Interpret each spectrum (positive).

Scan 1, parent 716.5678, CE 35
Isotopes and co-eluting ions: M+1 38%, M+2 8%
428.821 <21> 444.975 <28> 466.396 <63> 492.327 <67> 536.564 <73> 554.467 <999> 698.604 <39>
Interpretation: Ion formula probably C40H78NO9+. This scan alone may not settle the call. It comes off at 2901 s.

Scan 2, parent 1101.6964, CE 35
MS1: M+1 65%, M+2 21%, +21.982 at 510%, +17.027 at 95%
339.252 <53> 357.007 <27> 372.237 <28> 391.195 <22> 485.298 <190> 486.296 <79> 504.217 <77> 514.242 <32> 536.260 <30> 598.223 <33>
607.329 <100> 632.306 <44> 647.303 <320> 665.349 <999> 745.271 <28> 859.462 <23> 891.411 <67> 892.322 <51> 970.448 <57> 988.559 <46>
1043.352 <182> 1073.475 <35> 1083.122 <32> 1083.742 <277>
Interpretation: Tentatively Aureobasidin A, CCC(C)C1NC(=O)C2CCCN2C(=O)C(Cc2ccccc2)N(C)C(=O)C(Cc2ccccc2)NC(=O)C(C(C)C)N(C)C(=O)C(C(C)CC)OC(=O)C(C(C)(C)O)N(C)C(=O)C(CC(C)C)NC(=O)C(C(C)C)N(C)C1=O or a related isomer (C60H92N8O11, [M+H]+). It comes off at 2904 s.
Structure candidates for C60H92N8O11 [M+H]+, most likely first: Aureobasidin A, CCC(C)C1NC(=O)C2CCCN2C(=O)C(Cc2ccccc2)N(C)C(=O)C(Cc2ccccc2)NC(=O)C(C(C)C)N(C)C(=O)C(C(C)CC)OC(=O)C(C(C)(C)O)N(C)C(=O)C(CC(C)C)NC(=O)C(C(C)C)N(C)C1=O, p=0.56; not listed, p=0.44

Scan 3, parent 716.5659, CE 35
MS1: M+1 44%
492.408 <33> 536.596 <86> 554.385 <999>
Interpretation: Ion formula probably C40H78NO9+. This scan alone may not settle the call. Some main peaks are unassigned, so the spectrum may be mixed. It comes off at 2903 s.

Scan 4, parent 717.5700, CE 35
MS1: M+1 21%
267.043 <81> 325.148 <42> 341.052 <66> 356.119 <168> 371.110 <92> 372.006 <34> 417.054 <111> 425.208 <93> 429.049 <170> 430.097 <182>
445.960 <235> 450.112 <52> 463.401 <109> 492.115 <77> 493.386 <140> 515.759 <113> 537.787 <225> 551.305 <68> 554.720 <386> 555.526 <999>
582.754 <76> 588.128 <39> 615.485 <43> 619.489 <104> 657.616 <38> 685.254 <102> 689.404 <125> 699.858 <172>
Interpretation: Ion formula probably C40H78NO9+. The selected precursor is its M+1 isotope peak. It comes off at 2902 s.

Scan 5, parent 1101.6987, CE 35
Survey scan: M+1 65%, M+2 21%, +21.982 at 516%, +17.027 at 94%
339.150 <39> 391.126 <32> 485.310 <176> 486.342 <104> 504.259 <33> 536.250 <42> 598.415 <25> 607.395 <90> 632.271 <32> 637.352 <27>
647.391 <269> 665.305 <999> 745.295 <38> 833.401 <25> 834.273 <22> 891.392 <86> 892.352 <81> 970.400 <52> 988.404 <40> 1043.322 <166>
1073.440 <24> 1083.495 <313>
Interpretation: Tentatively Aureobasidin A, CCC(C)C1NC(=O)C2CCCN2C(=O)C(Cc2ccccc2)N(C)C(=O)C(Cc2ccccc2)NC(=O)C(C(C)C)N(C)C(=O)C(C(C)CC)OC(=O)C(C(C)(C)O)N(C)C(=O)C(CC(C)C)NC(=O)C(C(C)C)N(C)C1=O or a related isomer (C60H92N8O11, [M+H]+). It comes off at 2897 s.
Structure candidates for C60H92N8O11 [M+H]+, most likely first: Aureobasidin A, CCC(C)C1NC(=O)C2CCCN2C(=O)C(Cc2ccccc2)N(C)C(=O)C(Cc2ccccc2)NC(=O)C(C(C)C)N(C)C(=O)C(C(C)CC)OC(=O)C(C(C)(C)O)N(C)C(=O)C(CC(C)C)NC(=O)C(C(C)C)N(C)C1=O, p=0.56; not listed, p=0.44

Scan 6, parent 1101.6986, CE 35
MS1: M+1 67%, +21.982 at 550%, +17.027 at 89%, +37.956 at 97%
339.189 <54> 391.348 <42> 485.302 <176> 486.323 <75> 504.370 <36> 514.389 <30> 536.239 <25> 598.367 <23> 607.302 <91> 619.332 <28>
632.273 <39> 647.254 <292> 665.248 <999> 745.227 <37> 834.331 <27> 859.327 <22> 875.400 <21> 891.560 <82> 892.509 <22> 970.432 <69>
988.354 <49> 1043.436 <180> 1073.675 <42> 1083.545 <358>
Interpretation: Tentatively Aureobasidin A, CCC(C)C1NC(=O)C2CCCN2C(=O)C(Cc2ccccc2)N(C)C(=O)C(Cc2ccccc2)NC(=O)C(C(C)C)N(C)C(=O)C(C(C)CC)OC(=O)C(C(C)(C)O)N(C)C(=O)C(CC(C)C)NC(=O)C(C(C)C)N(C)C1=O or a related isomer (C60H92N8O11, [M+H]+). This scan alone may not settle the call. It comes off at 2902 s.
Structure candidates for C60H92N8O11 [M+H]+, most likely first: Aureobasidin A, CCC(C)C1NC(=O)C2CCCN2C(=O)C(Cc2ccccc2)N(C)C(=O)C(Cc2ccccc2)NC(=O)C(C(C)C)N(C)C(=O)C(C(C)CC)OC(=O)C(C(C)(C)O)N(C)C(=O)C(CC(C)C)NC(=O)C(C(C)C)N(C)C1=O, p=0.52; CCC(C)C1OC(=O)C(C(C)(C)O)N(C)C(=O)C(CC(C)C)NC(=O)C(C(C)C)N(C)C(=O)C(CC(C)C)NC(=O)C2CCCN2C(=O)C(Cc2ccccc2)N(C)C(=O)C(Cc2ccccc2)NC(=O)C(C(C)C)N(C)C1=O, p=0.06; CCC(C)C1NC(=O)C2CCCN2C(=O)C(Cc2ccccc2)N(C)C(=O)C(Cc2ccccc2)NC(=O)C(C(C)C)N(C)C(=O)C(C(C)CC)OC(=O)C(C(O)CC)N(C)C(=O)C(CC(C)C)NC(=O)C(C(C)C)N(C)C1=O, p=0.03; not listed, p=0.39
Annotated peaks: 391.348: C17H43N8O2+; 665.248: C33H37N4O11+

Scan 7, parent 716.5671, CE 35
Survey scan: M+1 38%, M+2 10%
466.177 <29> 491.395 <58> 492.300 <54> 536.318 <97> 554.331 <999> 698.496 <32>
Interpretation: Ion formula probably C40H78NO9+. This scan alone may not settle the call. Some main peaks are unassigned, so the spectrum may be mixed. It comes off at 2898 s.

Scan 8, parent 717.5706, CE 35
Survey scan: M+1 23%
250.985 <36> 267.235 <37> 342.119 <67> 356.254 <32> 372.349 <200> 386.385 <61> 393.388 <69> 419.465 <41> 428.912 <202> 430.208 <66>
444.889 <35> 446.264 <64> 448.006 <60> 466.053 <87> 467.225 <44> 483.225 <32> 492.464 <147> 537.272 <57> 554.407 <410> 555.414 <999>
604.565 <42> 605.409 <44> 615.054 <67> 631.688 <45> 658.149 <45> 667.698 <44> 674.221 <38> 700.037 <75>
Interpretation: Tentatively the lipid HexCer 34:1;O3 (C40H77NO9, [M+H]+). The selected precursor is its M+1 isotope peak. It comes off at 2900 s.

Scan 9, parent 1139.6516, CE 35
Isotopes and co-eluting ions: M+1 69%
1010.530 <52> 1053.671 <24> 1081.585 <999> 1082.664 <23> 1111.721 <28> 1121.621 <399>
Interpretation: Tentatively Aureobasidin A, CCC(C)C1NC(=O)C2CCCN2C(=O)C(Cc2ccccc2)N(C)C(=O)C(Cc2ccccc2)NC(=O)C(C(C)C)N(C)C(=O)C(C(C)CC)OC(=O)C(C(C)(C)O)N(C)C(=O)C(CC(C)C)NC(=O)C(C(C)C)N(C)C1=O or a related isomer (C60H92N8O11, [M+K]+). This ion alone may not settle the call. It comes off at 2897 s.

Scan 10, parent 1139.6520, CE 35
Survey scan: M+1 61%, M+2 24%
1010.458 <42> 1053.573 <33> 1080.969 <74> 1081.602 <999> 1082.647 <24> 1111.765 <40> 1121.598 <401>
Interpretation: [M+K]+ of C60H92N8O11; probably Aureobasidin A, CCC(C)C1NC(=O)C2CCCN2C(=O)C(Cc2ccccc2)N(C)C(=O)C(Cc2ccccc2)NC(=O)C(C(C)C)N(C)C(=O)C(C(C)CC)OC(=O)C(C(C)(C)O)N(C)C(=O)C(CC(C)C)NC(=O)C(C(C)C)N(C)C1=O or a near isomer. This ion alone may not settle the call. It comes off at 2899 s.

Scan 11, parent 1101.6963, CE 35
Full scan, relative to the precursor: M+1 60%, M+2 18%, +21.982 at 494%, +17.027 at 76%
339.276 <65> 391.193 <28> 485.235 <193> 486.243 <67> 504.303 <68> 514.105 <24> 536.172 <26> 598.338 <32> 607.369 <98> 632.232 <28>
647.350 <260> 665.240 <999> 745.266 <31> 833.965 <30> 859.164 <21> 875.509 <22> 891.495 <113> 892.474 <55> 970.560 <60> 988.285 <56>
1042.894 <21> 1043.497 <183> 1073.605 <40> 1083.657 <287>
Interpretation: Tentatively Aureobasidin A, CCC(C)C1NC(=O)C2CCCN2C(=O)C(Cc2ccccc2)N(C)C(=O)C(Cc2ccccc2)NC(=O)C(C(C)C)N(C)C(=O)C(C(C)CC)OC(=O)C(C(C)(C)O)N(C)C(=O)C(CC(C)C)NC(=O)C(C(C)C)N(C)C1=O or a related isomer (C60H92N8O11, [M+H]+). This scan alone may not settle the call. It comes off at 2898 s.
Structure candidates for C60H92N8O11 [M+H]+, most likely first: Aureobasidin A, CCC(C)C1NC(=O)C2CCCN2C(=O)C(Cc2ccccc2)N(C)C(=O)C(Cc2ccccc2)NC(=O)C(C(C)C)N(C)C(=O)C(C(C)CC)OC(=O)C(C(C)(C)O)N(C)C(=O)C(CC(C)C)NC(=O)C(C(C)C)N(C)C1=O, p=0.52; CCC(C)C1OC(=O)C(C(C)(C)O)N(C)C(=O)C(CC(C)C)NC(=O)C(C(C)C)N(C)C(=O)C(CC(C)C)NC(=O)C2CCCN2C(=O)C(Cc2ccccc2)N(C)C(=O)C(Cc2ccccc2)NC(=O)C(C(C)C)N(C)C1=O, p=0.06; CCC(C)C1NC(=O)C2CCCN2C(=O)C(Cc2ccccc2)N(C)C(=O)C(Cc2ccccc2)NC(=O)C(C(C)C)N(C)C(=O)C(C(C)CC)OC(=O)C(C(O)CC)N(C)C(=O)C(CC(C)C)NC(=O)C(C(C)C)N(C)C1=O, p=0.03; not listed, p=0.39
Annotated peaks: 339.276: C18H35N4O2+; 665.240: C33H37N4O11+; 892.474: C46H66N7O11+

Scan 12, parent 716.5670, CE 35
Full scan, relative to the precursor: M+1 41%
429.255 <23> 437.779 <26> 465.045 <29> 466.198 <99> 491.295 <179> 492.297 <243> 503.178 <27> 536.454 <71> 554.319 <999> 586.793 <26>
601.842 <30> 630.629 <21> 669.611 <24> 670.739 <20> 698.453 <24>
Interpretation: Ion formula probably C40H78NO9+. This scan alone may not settle the call. Some main peaks are unassigned, so the spectrum may be mixed. It comes off at 2899 s.

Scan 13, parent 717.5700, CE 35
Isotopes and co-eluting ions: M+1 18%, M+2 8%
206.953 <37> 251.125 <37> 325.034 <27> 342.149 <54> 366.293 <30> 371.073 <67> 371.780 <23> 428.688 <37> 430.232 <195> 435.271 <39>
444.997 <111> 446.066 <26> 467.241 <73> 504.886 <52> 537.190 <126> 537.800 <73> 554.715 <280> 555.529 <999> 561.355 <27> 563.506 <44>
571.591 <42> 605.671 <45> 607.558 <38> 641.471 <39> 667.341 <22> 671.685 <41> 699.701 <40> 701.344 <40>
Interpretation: Ion formula probably C40H78NO9+. The selected precursor is its M+1 isotope peak. It comes off at 2904 s.

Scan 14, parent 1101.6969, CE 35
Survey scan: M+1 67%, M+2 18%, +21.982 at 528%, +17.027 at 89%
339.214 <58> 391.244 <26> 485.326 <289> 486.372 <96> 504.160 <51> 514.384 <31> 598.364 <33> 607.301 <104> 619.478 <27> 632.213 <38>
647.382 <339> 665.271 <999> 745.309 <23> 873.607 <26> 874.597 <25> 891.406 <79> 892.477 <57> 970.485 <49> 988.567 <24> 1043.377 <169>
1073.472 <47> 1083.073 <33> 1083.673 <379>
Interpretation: Tentatively Aureobasidin A, CCC(C)C1NC(=O)C2CCCN2C(=O)C(Cc2ccccc2)N(C)C(=O)C(Cc2ccccc2)NC(=O)C(C(C)C)N(C)C(=O)C(C(C)CC)OC(=O)C(C(C)(C)O)N(C)C(=O)C(CC(C)C)NC(=O)C(C(C)C)N(C)C1=O or a related isomer (C60H92N8O11, [M+H]+). This scan alone may not settle the call. It comes off at 2900 s.
Structure candidates for C60H92N8O11 [M+H]+, most likely first: Aureobasidin A, CCC(C)C1NC(=O)C2CCCN2C(=O)C(Cc2ccccc2)N(C)C(=O)C(Cc2ccccc2)NC(=O)C(C(C)C)N(C)C(=O)C(C(C)CC)OC(=O)C(C(C)(C)O)N(C)C(=O)C(CC(C)C)NC(=O)C(C(C)C)N(C)C1=O, p=0.52; CCC(C)C1OC(=O)C(C(C)(C)O)N(C)C(=O)C(CC(C)C)NC(=O)C(C(C)C)N(C)C(=O)C(CC(C)C)NC(=O)C2CCCN2C(=O)C(Cc2ccccc2)N(C)C(=O)C(Cc2ccccc2)NC(=O)C(C(C)C)N(C)C1=O, p=0.06; CCC(C)C1NC(=O)C2CCCN2C(=O)C(Cc2ccccc2)N(C)C(=O)C(Cc2ccccc2)NC(=O)C(C(C)C)N(C)C(=O)C(C(C)CC)OC(=O)C(C(O)CC)N(C)C(=O)C(CC(C)C)NC(=O)C(C(C)C)N(C)C1=O, p=0.03; not listed, p=0.39
Annotated peaks: 892.477: C46H66N7O11+

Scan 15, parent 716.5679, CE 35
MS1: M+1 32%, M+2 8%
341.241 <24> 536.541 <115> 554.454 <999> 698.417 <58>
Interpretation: Ion formula probably C40H78NO9+. This scan alone may not settle the call. It comes off at 2905 s.
Annotated peaks: 536.541: C35H70NO2+

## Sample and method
Source given for the study: Brassica oleracea var. capitata
Instrument: LTQ-FT (Thermo Fisher Scientific)
Sample metadata: cultivar: T-767; organism: Brassica oleracea var. capitata; tissue: leaf
Dataset: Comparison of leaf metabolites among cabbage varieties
